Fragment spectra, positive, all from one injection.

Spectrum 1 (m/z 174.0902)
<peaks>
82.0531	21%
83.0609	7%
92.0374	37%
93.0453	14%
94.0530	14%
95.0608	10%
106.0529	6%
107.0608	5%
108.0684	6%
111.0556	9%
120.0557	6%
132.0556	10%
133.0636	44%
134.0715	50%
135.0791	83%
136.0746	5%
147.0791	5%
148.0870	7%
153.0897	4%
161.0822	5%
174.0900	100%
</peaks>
Low-mass fragments fit 132.0556 C7H6N3+, 107.0608 C6H7N2+. No confident formula. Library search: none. tR 442 s.

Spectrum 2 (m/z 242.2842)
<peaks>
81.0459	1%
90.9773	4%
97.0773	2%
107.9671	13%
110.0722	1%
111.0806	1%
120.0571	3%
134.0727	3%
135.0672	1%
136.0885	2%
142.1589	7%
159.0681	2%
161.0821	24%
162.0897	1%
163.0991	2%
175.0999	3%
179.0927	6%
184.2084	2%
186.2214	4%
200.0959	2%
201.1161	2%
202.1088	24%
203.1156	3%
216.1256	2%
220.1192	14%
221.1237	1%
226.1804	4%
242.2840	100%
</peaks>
Tentative composition C16H36N+. tR 443 s.

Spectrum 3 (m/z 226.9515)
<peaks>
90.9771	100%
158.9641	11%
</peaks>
Probably not a sample metabolite as such: salt cluster ion, C3HO4F3Na3+. tR 443 s.

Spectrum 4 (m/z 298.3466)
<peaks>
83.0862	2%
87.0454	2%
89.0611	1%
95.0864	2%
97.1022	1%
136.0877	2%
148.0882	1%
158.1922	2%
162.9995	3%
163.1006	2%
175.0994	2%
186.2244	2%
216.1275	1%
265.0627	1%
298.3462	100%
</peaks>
Tentative composition C20H44N+. tR 444 s.

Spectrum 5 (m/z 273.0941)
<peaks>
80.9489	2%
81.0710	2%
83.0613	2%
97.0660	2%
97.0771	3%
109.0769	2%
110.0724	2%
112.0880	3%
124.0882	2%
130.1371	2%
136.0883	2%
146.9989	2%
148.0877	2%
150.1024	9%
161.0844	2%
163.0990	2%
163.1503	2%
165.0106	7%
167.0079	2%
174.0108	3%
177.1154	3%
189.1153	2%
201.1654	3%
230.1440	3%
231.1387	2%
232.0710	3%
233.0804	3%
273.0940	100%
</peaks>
Low-mass fragments fit 150.1024 C8H12N3+. No confident formula. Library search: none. tR 444 s.

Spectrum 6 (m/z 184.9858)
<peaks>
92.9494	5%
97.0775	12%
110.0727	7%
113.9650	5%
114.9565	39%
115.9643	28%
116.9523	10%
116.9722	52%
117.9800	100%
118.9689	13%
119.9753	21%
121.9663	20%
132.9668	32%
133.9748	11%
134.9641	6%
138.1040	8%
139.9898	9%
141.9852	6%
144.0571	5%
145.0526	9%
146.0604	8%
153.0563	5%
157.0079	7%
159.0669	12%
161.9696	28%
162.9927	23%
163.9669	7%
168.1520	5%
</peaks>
Likely inorganic or metal-containing ion. tR 444 s.

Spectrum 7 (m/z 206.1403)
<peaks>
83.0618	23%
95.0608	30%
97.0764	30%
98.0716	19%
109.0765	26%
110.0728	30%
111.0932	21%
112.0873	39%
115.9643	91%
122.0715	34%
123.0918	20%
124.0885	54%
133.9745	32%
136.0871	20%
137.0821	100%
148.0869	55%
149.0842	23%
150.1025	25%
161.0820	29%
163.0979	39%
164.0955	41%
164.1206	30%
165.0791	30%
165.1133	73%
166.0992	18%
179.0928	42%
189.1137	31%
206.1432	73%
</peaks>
Mass differences fit NH3 to 189.1137, C2H7N to 161.0820. Low-mass fragments fit 150.1025 C8H12N3+, 148.0869 C8H10N3+, 109.0765 C6H9N2+, 97.0764 C5H9N2+, 95.0608 C5H7N2+. No confident formula. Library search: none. tR 446 s.

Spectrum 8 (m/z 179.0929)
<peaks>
81.0453	8% C4H5N2+ loss of C4H6N2O
83.0610	7% C4H7N2+ loss of C4H4N2O
95.0608	24% C5H7N2+ loss of C3H4N2O
96.0561	9% C4H6N3+ loss of C4H5NO
97.0764	16% C5H9N2+ loss of C3H2N2O
109.0764	6% C6H9N2+ loss of C2H2N2O
110.0715	18% C5H8N3+ loss of C3H3NO
111.0920	10% C6H11N2+ loss of C2N2O
112.0874	16% C5H10N3+ loss of C3HNO
116.9722	17%
119.0493	6%
120.0559	9% C6H6N3+ loss of C2H5NO
121.0763	7% C7H9N2+ loss of CH2N2O
122.0715	11% C6H8N3+ loss of C2H3NO
123.0918	6%
136.0870	20% C7H10N3+ loss of HNCO
137.0821	100% C6H9N4+ loss of C2H2O
137.1060	8%
138.0660	6% C6H8N3O+ loss of C2H3N
138.0860	7%
138.1023	24%
139.0614	10% C5H7N4O+ loss of C3H4
139.0977	14%
139.9879	8%
161.0818	8% C8H9N4+ loss of H2O
162.1024	10%
163.0972	7%
179.0928	25% C8H11N4O+ (precursor)
</peaks>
Ion C8H11N4O+, likely [M+H]+ of C8H10N4O; structure open. tR 447 s.

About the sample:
Species: Homo sapiens
Instrument: Q Exactive
Preparation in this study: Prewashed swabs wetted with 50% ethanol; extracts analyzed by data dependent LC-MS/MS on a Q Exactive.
Extract: 50% ethanol swab
Material: skin and surface swab
Title: Wide MS Course Group 1 Person 1.1 through 1.4
